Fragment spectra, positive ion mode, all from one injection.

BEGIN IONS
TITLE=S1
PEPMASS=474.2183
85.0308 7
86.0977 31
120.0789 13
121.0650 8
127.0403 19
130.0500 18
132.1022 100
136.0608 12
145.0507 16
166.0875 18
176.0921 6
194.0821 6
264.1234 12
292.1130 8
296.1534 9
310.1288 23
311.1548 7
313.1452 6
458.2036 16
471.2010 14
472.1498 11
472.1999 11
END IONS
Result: Small ions: 130.0500 C5H8NO3+, 127.0403 C6H7O3+, 86.0977 C5H12N+. No formula scored well. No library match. tR 26 s.

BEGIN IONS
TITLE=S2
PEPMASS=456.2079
85.0292 4
97.0294 4
120.0817 54 C8H10N+
127.0398 100 C6H7O3+
128.0441 6
129.0564 8 C6H9O3+
132.1007 4
144.1019 4 C7H14NO2+
147.0436 4
166.0868 37 C9H12NO2+
167.0890 5
210.1135 6 C11H16NO3+
212.1282 5
230.1385 20
248.1501 5 C11H22NO5+
258.1340 21 C12H20NO5+ (C6H14O7 lost)
259.1395 5
276.1446 47 C12H22NO6+ (C6H12O6 lost)
277.1469 5
293.0615 6
438.1985 7 C18H32NO11+ (H2O lost)
454.2020 5
END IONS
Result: Likely formula C18H33NO12 ([M+H]+, ion C18H34NO12+). This scan alone may not settle the call. (p = 0.73). tR 31 s.
Chance of each structure for C18H33NO12 [M+H]+: CC(C)CC(NCC1(O)OCC(O)C(OC2OC(CO)C(O)C(O)C2O)C1O)C(=O)O 0.17; CC(C)CC(NCC1(O)OC(CO)C(OC2OC(CO)C(O)C(O)C2O)C1O)C(=O)O 0.10; not listed 0.73

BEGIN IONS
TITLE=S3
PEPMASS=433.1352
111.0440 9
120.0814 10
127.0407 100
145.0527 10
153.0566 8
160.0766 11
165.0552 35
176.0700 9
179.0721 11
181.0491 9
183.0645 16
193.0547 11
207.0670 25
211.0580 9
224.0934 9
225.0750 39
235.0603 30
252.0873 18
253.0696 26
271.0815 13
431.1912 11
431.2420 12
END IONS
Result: Mass differences fit C6H10O5 to 271.0815. Small ions: 127.0407 C6H7O3+, 120.0814 C8H10N+. No formula scored well. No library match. tR 34 s.

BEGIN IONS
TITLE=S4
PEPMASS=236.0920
118.0668 9 C8H8N+ (C4H6O4 lost)
120.0813 8 C8H10N+ (C4H4O4 lost)
122.0599 10 C7H8NO+ (C5H6O3 lost)
133.0546 11
134.0627 10
144.0822 30 C10H10N+ (C2H4O4 lost)
146.0605 17 C9H8NO+ (C3H6O3 lost)
146.0955 9
154.0657 13 C11H8N+ (CH6O4 lost)
158.0601 13
159.0676 12
160.0765 26 C10H10NO+ (C2H4O3 lost)
170.0613 18 C11H8NO+ (CH6O3 lost)
171.0674 13
172.0757 100
173.0786 8
176.0699 9
190.0838 11
192.0651 9
192.1041 13 C11H14NO2+ (CO2 lost)
200.0713 55 C12H10NO2+ (2 H2O lost)
236.0921 11 C12H14NO4+ (precursor)
END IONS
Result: Likely formula C12H13NO4 ([M+H]+, ion C12H14NO4+). (p = 0.89). tR 35 s.

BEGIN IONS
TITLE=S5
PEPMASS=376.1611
122.0950 5
127.0415 4
136.0758 5 C8H10NO+
150.0906 7
160.0774 5 C10H10NO+
166.0870 9 C9H12NO2+
168.1027 4 C9H14NO2+
178.0874 16 C10H12NO2+ (C6H14O7 lost)
196.0965 35
198.1104 6
200.0720 4 C12H10NO2+ (C4H16O7 lost)
214.1085 100 C10H16NO4+ (C6H10O5 lost)
215.1109 13
216.0683 8
216.1235 22 C10H18NO4+ (C6H8O5 lost)
234.1342 4
265.1286 4
293.1488 8
295.1626 4
341.1699 7
360.2026 6
374.1805 5
END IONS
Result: Likely formula C16H25NO9 ([M+H]+, ion C16H26NO9+). (p = 0.90). tR 37 s.

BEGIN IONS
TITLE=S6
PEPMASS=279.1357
70.0656 8 C4H8N+
91.0555 26 C7H7+ (C7H12N2O4 lost)
116.0707 23 C5H10NO2+ (C9H9NO2 lost)
119.0496 14 C8H7O+ (C6H12N2O3 lost)
120.0798 8
121.0745 6
134.0627 9
136.0764 100 C8H10NO+ (C6H9NO3 lost)
137.0837 7
152.0718 8 C8H10NO2+ (C6H9NO2 lost)
152.1069 25
160.0716 7
162.0924 7 C10H12NO+ (C4H7NO3 lost)
163.0927 6
175.0906 7
178.1238 9 C11H16NO+ (C3H3NO3 lost)
189.1002 7
200.0693 8
215.1197 6 C13H15N2O+ (CH2O2 + H2O lost)
219.0914 6
277.1585 22
279.1383 16 C14H19N2O4+ (precursor)
END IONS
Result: Best ion formula, uncertain: C14H19N2O4+. Likely class: Carboxylic acids and derivatives. (p = 0.64). tR 44 s.

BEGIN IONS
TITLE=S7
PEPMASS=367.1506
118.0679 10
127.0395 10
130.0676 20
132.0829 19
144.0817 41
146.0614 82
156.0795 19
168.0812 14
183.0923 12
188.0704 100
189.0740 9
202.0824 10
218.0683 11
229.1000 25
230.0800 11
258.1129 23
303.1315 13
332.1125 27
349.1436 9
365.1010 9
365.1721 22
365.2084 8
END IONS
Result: Best ion formula, uncertain: C17H23N2O7+. This spectrum alone may not be enough to confirm it. tR 45 s.

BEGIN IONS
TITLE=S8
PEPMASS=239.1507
107.0489 6
108.0431 7
114.0555 13 C5H8NO2+ (C6H11N3 lost)
117.0709 6 C9H9+ (C2H10N4O2 lost)
118.0641 8
119.0634 9
120.0811 13 C8H10N+ (C3H9N3O2 lost)
122.0596 23 C5H6N4+•
132.0816 11 C9H10N+ (C2H9N3O2 lost)
134.0652 8
134.0976 100 C9H12N+ (C2H7N3O2 lost)
135.1019 14
142.0515 9
146.0600 9
148.0766 12 C9H10NO+ (C2H9N3O lost)
150.0556 6 C8H8NO2+ (C3H11N3 lost)
161.1078 19 C10H13N2+ (CH6N2O2 lost)
162.0936 11
164.0729 9
176.0719 6
192.0658 9
221.1399 5
END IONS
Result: Best ion formula, uncertain: C11H19N4O2+. This scan alone may not settle the call. (p = 0.85). tR 56 s.

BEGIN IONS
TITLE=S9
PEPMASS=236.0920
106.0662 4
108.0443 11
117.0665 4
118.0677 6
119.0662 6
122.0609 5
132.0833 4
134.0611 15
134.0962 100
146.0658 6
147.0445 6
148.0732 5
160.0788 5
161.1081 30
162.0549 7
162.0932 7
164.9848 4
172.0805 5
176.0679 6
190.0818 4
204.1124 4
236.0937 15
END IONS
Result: Best ion formula, uncertain: C12H14NO4+. tR 74 s.

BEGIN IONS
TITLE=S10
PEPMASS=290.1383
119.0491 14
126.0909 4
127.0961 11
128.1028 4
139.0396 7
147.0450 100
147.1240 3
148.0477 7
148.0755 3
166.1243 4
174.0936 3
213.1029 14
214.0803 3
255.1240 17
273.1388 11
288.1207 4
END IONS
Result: Candidate ion formulas, none certain: C16H20NO4+, score 0.33. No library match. tR 101 s.

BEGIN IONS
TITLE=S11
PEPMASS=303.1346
111.0519 3
182.0836 4
195.0925 100 C13H11N2+ (C3H8O4 lost)
196.0958 16
206.0861 4
207.0941 11 C14H11N2+ (C2H8O4 lost)
208.0998 3
221.1095 8 C15H13N2+ (CH6O4 lost)
224.0940 4 C11H14NO4+ (C5H5N lost)
225.1002 8
237.0982 3
249.1003 3
285.1251 32 C16H17N2O3+ (H2O lost)
286.1252 5
303.1339 4 C16H19N2O4+ (precursor)
END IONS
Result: Tentatively Aspergillspin B, OCC(O)C(O)CC(O)c1nccc2c1[nH]c1ccccc12 (C16H18N2O4, [M+H]+). Likely class: Harmala alkaloids. (p = 0.63). tR 147 s.
Chance of each structure for C16H18N2O4 [M+H]+: Aspergillspin B, OCC(O)C(O)CC(O)c1nccc2c1[nH]c1ccccc12 0.63; not listed 0.37

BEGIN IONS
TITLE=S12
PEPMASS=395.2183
83.0505 19 C5H7O+
111.0451 100 C6H7O2+
112.0480 5
120.0807 7 C8H10N+
122.0962 11
126.0934 5
202.1071 9
216.1236 35 C10H18NO4+ (C10H13NO2 lost)
217.1278 7
218.0816 6 C12H12NO3+ (C8H19NO3 lost)
219.1484 14
232.1360 12 C14H18NO2+ (C6H13NO4 lost)
236.0963 11
238.1451 19 C13H20NO3+ (C7H11NO3 lost)
252.1609 10 C14H22NO3+ (C6H9NO3 lost)
267.1711 19 C14H23N2O3+ (C6H8O3 lost)
268.1566 6 C14H22NO4+ (C6H9NO2 lost)
285.1802 24
312.1403 16
314.6691 5
377.2071 27
395.2189 68 C20H31N2O6+ (precursor)
END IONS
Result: Likely formula C20H30N2O6 ([M+H]+, ion C20H31N2O6+). (p = 0.88). tR 176 s.

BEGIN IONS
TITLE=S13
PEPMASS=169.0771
115.0551 20 C9H7+ (C2H2N2 lost)
116.0536 3
142.0625 6
169.0760 100 C11H9N2+ (precursor)
END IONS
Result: Tentatively Norharman, c1ccc2c(c1)[nH]c1cnccc12 (C11H8N2, [M+H]+). Likely class: Indoles and derivatives. (p = 0.54). tR 183 s.
Chance of each structure for C11H8N2 [M+H]+: Norharman, c1ccc2c(c1)[nH]c1cnccc12 0.54; 5-Carboline, c1ccc2c(c1)[nH]c1ccncc12 0.04; not listed 0.42

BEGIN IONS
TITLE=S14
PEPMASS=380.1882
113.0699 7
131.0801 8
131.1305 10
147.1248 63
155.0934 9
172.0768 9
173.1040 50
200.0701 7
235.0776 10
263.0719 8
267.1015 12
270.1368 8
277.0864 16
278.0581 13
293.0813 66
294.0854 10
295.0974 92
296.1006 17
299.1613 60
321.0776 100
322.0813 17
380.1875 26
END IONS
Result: Small ions: 173.1040 C6H13N4O2+, 155.0934 C6H11N4O+, 147.1248 C5H15N4O+, 131.1305 C5H15N4+. No formula scored well. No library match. tR 186 s.

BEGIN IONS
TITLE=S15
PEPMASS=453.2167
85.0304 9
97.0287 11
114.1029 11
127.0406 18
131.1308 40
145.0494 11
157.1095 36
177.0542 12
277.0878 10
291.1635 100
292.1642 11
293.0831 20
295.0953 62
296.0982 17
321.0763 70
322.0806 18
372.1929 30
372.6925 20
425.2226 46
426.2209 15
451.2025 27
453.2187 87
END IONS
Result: Mass differences fit CO to 425.2226, C6H10O5 to 291.1635. Small ions: 131.1308 C5H15N4+, 127.0406 C6H7O3+, 114.1029 C5H12N3+. No formula scored well. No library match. tR 188 s.

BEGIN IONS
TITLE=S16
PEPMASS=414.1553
121.0655 5 C8H9O+
144.0798 4
145.0622 4
147.0450 20 C9H7O2+
160.0764 3
163.0729 4
173.0607 12 C11H9O2+
177.0535 6
178.0868 100 C10H12NO2+
179.0893 8
191.0714 7 C11H11O3+
201.0556 12 C12H9O3+
206.0821 3
219.0646 57
220.0695 8
265.0885 4
270.1164 7
295.0940 3
333.1769 3
412.1359 3
412.2011 4
414.1596 8 C22H24NO7+ (precursor)
END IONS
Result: Best ion formula, uncertain: C22H24NO7+. (p = 0.88). tR 195 s.

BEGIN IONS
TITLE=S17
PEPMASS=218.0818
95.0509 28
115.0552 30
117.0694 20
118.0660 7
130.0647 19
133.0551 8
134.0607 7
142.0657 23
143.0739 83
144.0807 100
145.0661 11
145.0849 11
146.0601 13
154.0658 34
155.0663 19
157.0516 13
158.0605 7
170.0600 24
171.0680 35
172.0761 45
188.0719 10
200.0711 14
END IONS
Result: Best ion formula, uncertain: C12H12NO3+. This spectrum alone may not be enough to confirm it. tR 197 s.

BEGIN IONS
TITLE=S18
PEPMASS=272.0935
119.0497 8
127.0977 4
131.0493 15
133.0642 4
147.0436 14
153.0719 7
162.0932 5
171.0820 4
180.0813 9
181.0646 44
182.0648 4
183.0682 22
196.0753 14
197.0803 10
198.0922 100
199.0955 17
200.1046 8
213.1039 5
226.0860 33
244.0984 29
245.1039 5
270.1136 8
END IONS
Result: Mass differences fit CO to 244.0984, C2H2O3 to 198.0922. No formula scored well. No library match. tR 199 s.

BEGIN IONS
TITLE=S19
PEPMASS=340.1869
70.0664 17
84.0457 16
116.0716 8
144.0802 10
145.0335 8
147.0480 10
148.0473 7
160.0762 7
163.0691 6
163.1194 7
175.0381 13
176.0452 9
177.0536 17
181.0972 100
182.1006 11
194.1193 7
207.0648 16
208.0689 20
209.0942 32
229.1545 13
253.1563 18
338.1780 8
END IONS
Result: Best ion formula, uncertain: C16H26N3O5+. This scan alone may not settle the call. tR 200 s.

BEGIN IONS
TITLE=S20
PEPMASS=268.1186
108.0829 16
119.0725 9
131.0031 11
132.0799 8
134.0605 52 C8H8NO+ (C5H10O4 lost)
146.0971 34 C10H12N+ (C3H6O5 lost)
147.0980 7
149.0124 12
152.0711 15 C8H10NO2+ (C5H8O3 lost)
160.0763 8 C10H10NO+ (C3H8O4 lost)
176.0717 9 C10H10NO2+ (C3H8O3 lost)
178.0517 100 C9H8NO3+ (C4H10O2 lost)
179.0543 9
190.0837 11
192.1038 7 C11H14NO2+ (C2H4O3 lost)
206.0808 7
211.0895 14
223.0883 19
232.0997 13
249.1020 8
250.1072 13
268.1188 17 C13H18NO5+ (precursor)
END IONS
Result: Best ion formula, uncertain: C13H18NO5+. (p = 0.70). tR 204 s.
Chance of each structure for C13H17NO5 [M+H]+: CCOC(=O)C(Cc1cccnc1)C(=O)OCCO (in silico) 0.07; Dimethachlor Metabolite SYN 530561, COCCN(C(=O)CO)c1c(C)cccc1C(=O)O 0.07; not listed 0.86

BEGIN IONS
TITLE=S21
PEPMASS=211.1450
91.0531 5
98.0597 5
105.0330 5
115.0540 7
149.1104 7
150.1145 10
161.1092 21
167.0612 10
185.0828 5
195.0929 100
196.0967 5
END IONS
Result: The ion is C11H19N2O2+. This scan alone may not settle the call. Some main peaks are unassigned, so the spectrum may be mixed. tR 207 s.

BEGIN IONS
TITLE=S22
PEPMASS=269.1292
149.0123 12
169.0772 9 C11H9N2+ (C5H8O2 lost)
181.0770 23 C12H9N2+ (C4H8O2 lost)
182.0843 100 C12H10N2+•
183.0890 12
195.0933 11 C13H11N2+ (C3H6O2 lost)
197.0719 80 C12H9N2O+ (C4H8O lost)
198.0797 67 C12H10N2O+•
206.0845 38 C14H10N2+•
207.0920 27 C14H11N2+ (C2H6O2 lost)
208.1000 15 C14H12N2+•
219.0924 59 C15H11N2+ (CH6O2 lost)
220.0992 31
221.1078 28 C15H13N2+ (CH4O2 lost)
222.1141 10
223.1224 26
232.0987 9
233.1088 52 C16H13N2+ (2 H2O lost)
234.1097 9
251.1179 95
252.1228 15
269.1302 18 C16H17N2O2+ (precursor)
END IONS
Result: Tentatively 5-(9H-pyrido[3,4-b]indol-1-yl)pent-2-ene-1,5-diol, OCC=CCC(O)c1nccc2c1[nH]c1ccccc12 or a related isomer (C16H16N2O2, [M+H]+). Likely class: Harmala alkaloids. (p = 0.50). tR 214 s.
Chance of each structure for C16H16N2O2 [M+H]+: 5-(9H-pyrido[3,4-b]indol-1-yl)pent-2-ene-1,5-diol, OCC=CCC(O)c1nccc2c1[nH]c1ccccc12 0.40; [(2R,5S)-5-(9H-pyrido[3,4-b]indol-1-yl)oxolan-2-yl]methanol, OCC1CCC(c2nccc3c2[nH]c2ccccc23)O1 0.08; C=C(CO)CC(O)c1nccc2c1[nH]c1ccccc12 (in silico) 0.04; not listed 0.48

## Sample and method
Source given for the study: food fermentation metagenome
MS platform: maXis
Study design: Untargeted LC-MS/MS metabolomics of commercial and homemade fermented beverages and related liquid foods (beer, wine, kombucha, spirits, kefir and others) from the Global FoodOmics project. Samples differ by product type and there is no experimental intervention.
Preparation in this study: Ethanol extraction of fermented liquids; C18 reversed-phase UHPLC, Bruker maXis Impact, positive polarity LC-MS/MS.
Run details: setting: beverage; extract: ethanol; method: C18 RP-UHPLC, positive mode, maXis Impact; material: Grain_mixture_only_brewing; food ontology: grain_fermented
Project: GFOP - Food - Plate3 fermentedLQ
Accession: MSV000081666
